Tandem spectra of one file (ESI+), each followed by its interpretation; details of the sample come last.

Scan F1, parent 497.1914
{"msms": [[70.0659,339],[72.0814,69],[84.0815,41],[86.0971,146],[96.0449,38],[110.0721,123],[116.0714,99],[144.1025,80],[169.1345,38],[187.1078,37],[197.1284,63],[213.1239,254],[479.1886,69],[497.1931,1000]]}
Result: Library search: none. No formula scored well. Small ions: 169.1345 C9H17N2O+, 144.1025 C7H14NO2+, 116.0714 C5H10NO2+, 110.0721 C5H8N3+, 96.0449 C5H6NO+, 86.0971 C5H12N+, 84.0815 C5H10N+, 72.0814 C4H10N+, 70.0659 C4H8N+. Observed at 7.5 min.

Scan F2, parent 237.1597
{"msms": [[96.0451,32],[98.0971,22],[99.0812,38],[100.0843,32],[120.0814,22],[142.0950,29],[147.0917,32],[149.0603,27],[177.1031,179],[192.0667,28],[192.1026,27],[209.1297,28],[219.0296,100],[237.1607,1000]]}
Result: Best ion formula, uncertain: C13H21N2O2+. Another ion of the same compound would help confirm this. Confidence 0.72. Observed at 7.5 min.
Annotated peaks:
m/z 96.0451 C5H6NO+
m/z 98.0971 C6H12N+
m/z 99.0812 C6H11O+
m/z 120.0814 C8H10N+
m/z 147.0917 C9H11N2+ loss of C4H10O2
m/z 149.0603 C9H9O2+ loss of C4H12N2
m/z 177.1031 C10H13N2O+ loss of C3H8O
m/z 192.1026 C11H14NO2+ loss of C2H7N
m/z 209.1297 C11H17N2O2+ loss of C2H4
m/z 237.1607 precursor

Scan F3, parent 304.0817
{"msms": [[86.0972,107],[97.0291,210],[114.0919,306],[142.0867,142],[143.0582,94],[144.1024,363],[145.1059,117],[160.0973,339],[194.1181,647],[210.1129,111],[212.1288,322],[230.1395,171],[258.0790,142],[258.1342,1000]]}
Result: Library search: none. No formula scored well. Small ions: 160.0973 C7H14NO3+, 114.0919 C6H12NO+, 97.0291 C5H5O2+, 86.0972 C5H12N+. Observed at 7.5 min.

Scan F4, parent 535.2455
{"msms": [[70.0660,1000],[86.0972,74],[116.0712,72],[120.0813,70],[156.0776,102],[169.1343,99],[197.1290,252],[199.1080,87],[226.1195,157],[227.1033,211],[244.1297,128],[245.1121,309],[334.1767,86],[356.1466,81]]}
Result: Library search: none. No formula scored well. Small ions: 169.1343 C9H17N2O+, 156.0776 C6H10N3O2+, 120.0813 C8H10N+, 116.0712 C5H10NO2+, 86.0972 C5H12N+, 70.0660 C4H8N+. Observed at 7.5 min.

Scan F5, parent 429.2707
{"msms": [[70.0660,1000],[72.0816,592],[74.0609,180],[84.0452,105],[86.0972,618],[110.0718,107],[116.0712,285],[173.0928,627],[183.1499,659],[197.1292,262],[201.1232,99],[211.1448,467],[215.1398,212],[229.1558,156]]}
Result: Best ion formula, uncertain: C20H37N4O6+. Another ion of the same compound would help confirm this. Confidence 0.89. Observed at 7.5 min.
Annotated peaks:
m/z 70.0660 C4H8N+
m/z 72.0816 C4H10N+
m/z 74.0609 C3H8NO+
m/z 84.0452 C4H6NO+
m/z 86.0972 C5H12N+
m/z 110.0718 C5H8N3+
m/z 116.0712 C5H10NO2+
m/z 173.0928 C7H13N2O3+
m/z 183.1499 C10H19N2O+
m/z 197.1292 C10H17N2O2+
m/z 211.1448 C11H19N2O2+
m/z 215.1398 C10H19N2O3+
m/z 229.1558 C11H21N2O3+

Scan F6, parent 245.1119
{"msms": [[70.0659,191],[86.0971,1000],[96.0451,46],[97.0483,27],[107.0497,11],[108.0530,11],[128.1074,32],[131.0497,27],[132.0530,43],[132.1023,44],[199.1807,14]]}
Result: Best ion formula, uncertain: C10H17N2O5+. Possibly formed in the source. Confidence 0.63. Observed at 7.5 min.
Annotated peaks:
m/z 70.0659 C4H8N+
m/z 86.0971 C5H12N+
m/z 96.0451 C5H6NO+
m/z 132.1023 C6H14NO2+

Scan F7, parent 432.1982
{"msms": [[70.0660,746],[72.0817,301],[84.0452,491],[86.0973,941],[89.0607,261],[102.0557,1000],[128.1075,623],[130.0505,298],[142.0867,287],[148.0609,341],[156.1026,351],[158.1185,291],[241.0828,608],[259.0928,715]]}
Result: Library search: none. Candidate ion formulas, none certain: C18H30N3O9+ (score 0.25, explains 92%). Small ions: 158.1185 C8H16NO2+, 156.1026 C8H14NO2+, 142.0867 C7H12NO2+, 130.0505 C5H8NO3+, 128.1075 C7H14NO+, 102.0557 C4H8NO2+, 89.0607 C4H9O2+, 86.0973 C5H12N+, 84.0452 C4H6NO+, 70.0660 C4H8N+. Observed at 7.5 min.

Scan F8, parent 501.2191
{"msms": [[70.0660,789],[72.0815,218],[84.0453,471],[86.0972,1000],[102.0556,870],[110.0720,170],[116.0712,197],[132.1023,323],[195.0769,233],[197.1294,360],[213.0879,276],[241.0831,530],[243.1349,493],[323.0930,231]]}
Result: C21H33N4O10+; most likely C21H32N4O10 as [M+H]+. No structure assigned. Confidence 0.85. Observed at 7.5 min.
Annotated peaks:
m/z 70.0660 C4H8N+
m/z 72.0815 C4H10N+
m/z 84.0453 C4H6NO+
m/z 86.0972 C5H12N+
m/z 102.0556 C4H8NO2+
m/z 110.0720 C5H8N3+
m/z 116.0712 C5H10NO2+
m/z 132.1023 C6H14NO2+
m/z 195.0769 C9H11N2O3+
m/z 197.1294 C10H17N2O2+
m/z 213.0879 C9H13N2O4+
m/z 241.0831 C10H13N2O5+
m/z 243.1349 C11H19N2O4+
m/z 323.0930 C19H15O5+

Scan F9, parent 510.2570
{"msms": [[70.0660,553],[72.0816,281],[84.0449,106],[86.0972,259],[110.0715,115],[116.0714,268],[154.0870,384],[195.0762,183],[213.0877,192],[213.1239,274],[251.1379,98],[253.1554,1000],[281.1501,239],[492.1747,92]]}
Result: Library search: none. No formula scored well. Small ions: 154.0870 C8H12NO2+, 116.0714 C5H10NO2+, 110.0715 C5H8N3+, 86.0972 C5H12N+, 84.0449 C4H6NO+, 72.0816 C4H10N+, 70.0660 C4H8N+. Observed at 7.5 min.

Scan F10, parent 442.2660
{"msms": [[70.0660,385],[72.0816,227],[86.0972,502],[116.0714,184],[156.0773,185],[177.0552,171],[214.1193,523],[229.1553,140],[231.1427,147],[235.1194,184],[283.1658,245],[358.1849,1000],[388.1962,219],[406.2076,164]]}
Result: C20H36N5O6+; most likely C20H35N5O6 as [M+H]+. No structure assigned. Confidence 0.84. Observed at 7.5 min.
Annotated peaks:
m/z 70.0660 C4H8N+
m/z 72.0816 C4H10N+
m/z 86.0972 C5H12N+
m/z 116.0714 C5H10NO2+
m/z 156.0773 C6H10N3O2+
m/z 177.0552 C10H9O3+
m/z 214.1193 C9H16N3O3+
m/z 229.1553 C11H21N2O3+
m/z 283.1658 C14H23N2O4+
m/z 358.1849 C15H26N4O6+•

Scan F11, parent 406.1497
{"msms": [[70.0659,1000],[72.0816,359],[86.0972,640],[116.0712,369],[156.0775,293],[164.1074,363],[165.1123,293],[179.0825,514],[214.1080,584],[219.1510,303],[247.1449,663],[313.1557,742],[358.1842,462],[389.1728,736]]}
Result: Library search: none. No formula scored well. Small ions: 164.1074 C10H14NO+, 156.0775 C6H10N3O2+, 116.0712 C5H10NO2+, 86.0972 C5H12N+, 72.0816 C4H10N+, 70.0659 C4H8N+. Observed at 7.5 min.

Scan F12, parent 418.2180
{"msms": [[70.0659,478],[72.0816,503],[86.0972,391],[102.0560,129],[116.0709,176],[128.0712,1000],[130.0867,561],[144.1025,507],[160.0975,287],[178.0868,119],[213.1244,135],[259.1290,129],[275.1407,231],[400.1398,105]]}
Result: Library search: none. Candidate ion formulas, none certain: C18H32N3O8+ (score 0.59, explains 93%). Top candidate: [M+H]+ of C18H31N3O8. If C18H32N3O8+: fragments: 275.1407 C15H19N2O3+, 213.1244 C10H17N2O3+, 178.0868 C10H12NO2+, 160.0975 C7H14NO3+, 144.1025 C7H14NO2+, 130.0867 C6H12NO2+, 128.0712 C6H10NO2+, 116.0709 C5H10NO2+, 102.0560 C4H8NO2+, 86.0972 C5H12N+, 72.0816 C4H10N+, 70.0659 C4H8N+. Observed at 7.5 min.

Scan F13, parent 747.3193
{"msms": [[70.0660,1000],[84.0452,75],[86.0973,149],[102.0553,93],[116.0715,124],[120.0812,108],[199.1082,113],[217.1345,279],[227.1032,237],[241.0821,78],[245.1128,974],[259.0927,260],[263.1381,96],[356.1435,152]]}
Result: Best ion formula, uncertain: C34H47N6O13+. Confidence 0.53. Observed at 7.5 min.
Annotated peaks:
m/z 70.0660 C4H8N+
m/z 84.0452 C4H6NO+
m/z 86.0973 C5H12N+
m/z 102.0553 C4H8NO2+
m/z 116.0715 C5H10NO2+
m/z 120.0812 C8H10N+
m/z 199.1082 C9H15N2O3+
m/z 217.1345 C13H17N2O+
m/z 227.1032 C10H15N2O4+
m/z 241.0821 C10H13N2O5+
m/z 245.1128 C8H15N5O4+•
m/z 259.0927 C10H15N2O6+
m/z 356.1435 C10H22N5O9+

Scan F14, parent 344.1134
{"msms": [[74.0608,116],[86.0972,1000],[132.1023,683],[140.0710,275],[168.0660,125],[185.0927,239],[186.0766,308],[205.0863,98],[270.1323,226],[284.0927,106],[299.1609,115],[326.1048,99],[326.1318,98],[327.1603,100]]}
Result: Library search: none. Candidate ion formulas, none certain: C16H20ClN3NaO2+ (score 0.09, explains 76%). Losses from the precursor: C2H4O2 to 284.0927. Small ions: 168.0660 C8H10NO3+, 140.0710 C7H10NO2+, 132.1023 C6H14NO2+, 86.0972 C5H12N+, 74.0608 C3H8NO+. Observed at 7.5 min.

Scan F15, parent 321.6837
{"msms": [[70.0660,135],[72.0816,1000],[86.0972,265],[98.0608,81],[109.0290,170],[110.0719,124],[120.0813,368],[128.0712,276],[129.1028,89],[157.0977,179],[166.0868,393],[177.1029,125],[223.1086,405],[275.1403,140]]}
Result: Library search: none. No formula scored well. Small ions: 120.0813 C8H10N+, 110.0719 C5H8N3+, 109.0290 C6H5O2+, 98.0608 C5H8NO+, 86.0972 C5H12N+, 72.0816 C4H10N+, 70.0660 C4H8N+. Observed at 7.5 min.

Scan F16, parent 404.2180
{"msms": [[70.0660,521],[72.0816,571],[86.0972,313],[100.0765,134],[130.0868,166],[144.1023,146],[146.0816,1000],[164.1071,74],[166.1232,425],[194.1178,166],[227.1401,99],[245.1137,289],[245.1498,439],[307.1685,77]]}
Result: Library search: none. Candidate ion formulas, none certain: C21H30N3O5+ (score 0.60, explains 94%). Top candidate: [M+H]+ of C21H29N3O5. If C21H30N3O5+: peaks explained: 245.1498 C11H21N2O4+, 245.1137 C10H17N2O5+, 227.1401 C11H19N2O3+, 194.1178 C11H16NO2+, 166.1232 C10H16NO+, 164.1071 C10H14NO+, 146.0816 C6H12NO3+, 144.1023 C7H14NO2+, 130.0868 C6H12NO2+, 100.0765 C5H10NO+, 86.0972 C5H12N+, 72.0816 C4H10N+, 70.0660 C4H8N+. Observed at 7.5 min.

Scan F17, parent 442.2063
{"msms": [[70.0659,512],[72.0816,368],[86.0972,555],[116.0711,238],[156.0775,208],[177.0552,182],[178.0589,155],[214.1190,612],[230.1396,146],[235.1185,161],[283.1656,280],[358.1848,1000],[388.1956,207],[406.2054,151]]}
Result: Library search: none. No formula scored well. Small ions: 156.0775 C6H10N3O2+, 116.0711 C5H10NO2+, 86.0972 C5H12N+, 72.0816 C4H10N+, 70.0659 C4H8N+. Observed at 7.5 min.

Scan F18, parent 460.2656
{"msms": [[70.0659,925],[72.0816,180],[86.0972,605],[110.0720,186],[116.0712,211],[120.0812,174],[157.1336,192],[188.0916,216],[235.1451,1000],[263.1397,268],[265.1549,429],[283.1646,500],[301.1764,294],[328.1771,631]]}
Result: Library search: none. No formula scored well. Small ions: 120.0812 C8H10N+, 116.0712 C5H10NO2+, 110.0720 C5H8N3+, 86.0972 C5H12N+, 72.0816 C4H10N+, 70.0659 C4H8N+. Observed at 7.5 min.

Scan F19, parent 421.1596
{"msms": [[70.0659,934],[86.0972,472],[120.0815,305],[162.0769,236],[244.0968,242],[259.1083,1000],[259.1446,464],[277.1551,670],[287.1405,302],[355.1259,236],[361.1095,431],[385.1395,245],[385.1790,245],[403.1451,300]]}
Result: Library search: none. No formula scored well. Losses from the precursor: 2 H2O to 385.1395, C6H10O5 to 259.1083. Small ions: 162.0769 C6H12NO4+, 120.0815 C8H10N+, 86.0972 C5H12N+, 70.0659 C4H8N+. Observed at 7.5 min.

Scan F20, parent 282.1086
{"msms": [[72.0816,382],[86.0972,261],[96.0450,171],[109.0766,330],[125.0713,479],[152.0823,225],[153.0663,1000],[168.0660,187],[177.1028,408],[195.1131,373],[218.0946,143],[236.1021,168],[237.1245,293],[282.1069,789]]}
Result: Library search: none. Candidate ion formulas, none certain: C12H16N3O5+ (score 0.76, explains 82%). Top candidate: [M+H]+ of C12H15N3O5. If C12H16N3O5+: peaks explained: 195.1131 C10H15N2O2+, 177.1028 C10H13N2O+, 168.0660 C8H10NO3+, 153.0663 C7H9N2O2+, 152.0823 C7H10N3O+, 125.0713 C6H9N2O+, 109.0766 C6H9N2+, 96.0450 C5H6NO+, 86.0972 C5H12N+, 72.0816 C4H10N+. Losses from the precursor: CH2O2 + H2O to 218.0946, C5H7NO3 to 153.0663. Observed at 7.5 min.

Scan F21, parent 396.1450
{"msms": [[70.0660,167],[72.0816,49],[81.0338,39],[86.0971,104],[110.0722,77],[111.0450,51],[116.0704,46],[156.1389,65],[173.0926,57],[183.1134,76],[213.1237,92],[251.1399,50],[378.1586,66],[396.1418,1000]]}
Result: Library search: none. No formula scored well. Small ions: 173.0926 C7H13N2O3+, 156.1389 C9H18NO+, 111.0450 C6H7O2+, 86.0971 C5H12N+, 81.0338 C5H5O+, 72.0816 C4H10N+, 70.0660 C4H8N+. Observed at 7.5 min.

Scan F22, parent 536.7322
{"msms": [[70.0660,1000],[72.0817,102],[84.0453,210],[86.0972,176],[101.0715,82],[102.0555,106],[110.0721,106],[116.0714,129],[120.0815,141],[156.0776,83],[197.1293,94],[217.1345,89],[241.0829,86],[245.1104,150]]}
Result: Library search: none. No formula scored well. Small ions: 156.0776 C6H10N3O2+, 120.0815 C8H10N+, 116.0714 C5H10NO2+, 110.0721 C5H8N3+, 102.0555 C4H8NO2+, 101.0715 C4H9N2O+, 86.0972 C5H12N+, 84.0453 C4H6NO+, 72.0817 C4H10N+, 70.0660 C4H8N+. Observed at 7.5 min.

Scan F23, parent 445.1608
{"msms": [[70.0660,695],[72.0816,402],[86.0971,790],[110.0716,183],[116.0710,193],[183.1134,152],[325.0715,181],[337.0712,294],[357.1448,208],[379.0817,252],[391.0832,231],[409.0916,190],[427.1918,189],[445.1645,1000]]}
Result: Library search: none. No formula scored well. Small ions: 116.0710 C5H10NO2+, 110.0716 C5H8N3+, 86.0971 C5H12N+, 72.0816 C4H10N+, 70.0660 C4H8N+. Observed at 7.5 min.

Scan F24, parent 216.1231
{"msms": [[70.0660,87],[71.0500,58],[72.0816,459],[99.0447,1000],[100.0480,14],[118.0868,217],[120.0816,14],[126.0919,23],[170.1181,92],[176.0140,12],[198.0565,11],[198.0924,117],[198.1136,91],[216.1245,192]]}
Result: Tentatively 3-methyl-2-(4-oxopentanoylamino)butanoic acid, CC(=O)CCC(=O)NC(C(=O)O)C(C)C (C10H17NO4, [M+H]+). Likely class: Carboxylic acids and derivatives. Confidence 0.63. Observed at 7.5 min.
Annotated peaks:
m/z 70.0660 C4H8N+
m/z 71.0500 C4H7O+
m/z 72.0816 C4H10N+
m/z 99.0447 C5H7O2+
m/z 118.0868 C5H12NO2+ loss of C5H6O2
m/z 170.1181 C9H16NO2+ loss of CH2O2
m/z 198.1136 C10H16NO3+ loss of H2O
m/z 216.1245 precursor
Chance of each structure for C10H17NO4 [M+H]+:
3-methyl-2-(4-oxopentanoylamino)butanoic acid, CC(=O)CCC(=O)NC(C(=O)O)C(C)C: 0.63
none of these: 0.37

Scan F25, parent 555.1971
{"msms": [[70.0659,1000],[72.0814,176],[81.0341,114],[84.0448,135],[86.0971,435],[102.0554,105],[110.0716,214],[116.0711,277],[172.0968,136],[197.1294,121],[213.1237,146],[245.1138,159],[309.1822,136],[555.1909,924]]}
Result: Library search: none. No formula scored well. Small ions: 116.0711 C5H10NO2+, 110.0716 C5H8N3+, 102.0554 C4H8NO2+, 86.0971 C5H12N+, 84.0448 C4H6NO+, 81.0341 C5H5O+, 72.0814 C4H10N+, 70.0659 C4H8N+. Observed at 7.6 min.

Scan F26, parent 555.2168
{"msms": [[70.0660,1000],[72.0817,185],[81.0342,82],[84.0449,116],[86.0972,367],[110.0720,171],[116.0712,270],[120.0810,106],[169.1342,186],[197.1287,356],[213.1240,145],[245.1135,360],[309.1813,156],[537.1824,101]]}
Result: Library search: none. Candidate ion formulas, none certain: C25H35N2O12+ (score 0.08, explains 91%). Small ions: 169.1342 C9H17N2O+, 120.0810 C8H10N+, 116.0712 C5H10NO2+, 110.0720 C5H8N3+, 86.0972 C5H12N+, 84.0449 C4H6NO+, 81.0342 C5H5O+, 72.0817 C4H10N+, 70.0660 C4H8N+. Observed at 7.6 min.

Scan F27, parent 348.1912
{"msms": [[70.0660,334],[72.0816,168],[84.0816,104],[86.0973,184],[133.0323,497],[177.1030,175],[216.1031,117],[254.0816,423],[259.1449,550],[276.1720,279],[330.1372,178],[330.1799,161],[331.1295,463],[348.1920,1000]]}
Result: Best ion formula, uncertain: C18H26N3O4+. Another ion of the same compound would help confirm this. Confidence 0.89. Observed at 7.6 min.
Annotated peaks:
m/z 70.0660 C4H8N+
m/z 72.0816 C4H10N+
m/z 84.0816 C5H10N+
m/z 86.0973 C5H12N+
m/z 177.1030 C10H13N2O+
m/z 216.1031 C13H14NO2+
m/z 259.1449 C15H19N2O2+ loss of C3H7NO2
m/z 276.1720 C15H22N3O2+ loss of C3H4O2
m/z 348.1920 precursor

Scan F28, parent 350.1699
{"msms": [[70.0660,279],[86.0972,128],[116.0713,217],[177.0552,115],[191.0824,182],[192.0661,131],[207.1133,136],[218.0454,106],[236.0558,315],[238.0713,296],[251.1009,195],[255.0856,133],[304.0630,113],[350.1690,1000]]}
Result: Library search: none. Candidate ion formulas, none certain: C17H24N3O5+ (score 0.87, explains 78%). Top candidate: [M+H]+ of C17H23N3O5. If C17H24N3O5+: peaks explained: 238.0713 C11H12NO5+, 236.0558 C11H10NO5+, 218.0454 C11H8NO4+, 207.1133 C11H15N2O2+, 192.0661 C10H10NO3+, 191.0824 C10H11N2O2+, 177.0552 C10H9O3+, 116.0713 C5H10NO2+, 86.0972 C5H12N+, 70.0660 C4H8N+. Observed at 7.6 min.

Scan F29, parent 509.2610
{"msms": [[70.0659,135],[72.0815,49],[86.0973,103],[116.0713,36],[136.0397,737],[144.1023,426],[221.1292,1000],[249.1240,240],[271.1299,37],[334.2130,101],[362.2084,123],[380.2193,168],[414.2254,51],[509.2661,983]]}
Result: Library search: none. Candidate ion formulas, none certain: C24H37N4O8+ (score 0.25, explains 98%). Losses from the precursor: C5H7NO3 to 380.2193. Small ions: 144.1023 C7H14NO2+, 86.0973 C5H12N+, 70.0659 C4H8N+. Observed at 7.6 min.

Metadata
Source given for the study: cereal vinegar sediment (food)
MS platform: Q Exactive HF-X
Run details: extract: 80% methanol; method: positive mode, HSS T3, Q Exactive HF-X; material: cereal vinegar sediment
Project: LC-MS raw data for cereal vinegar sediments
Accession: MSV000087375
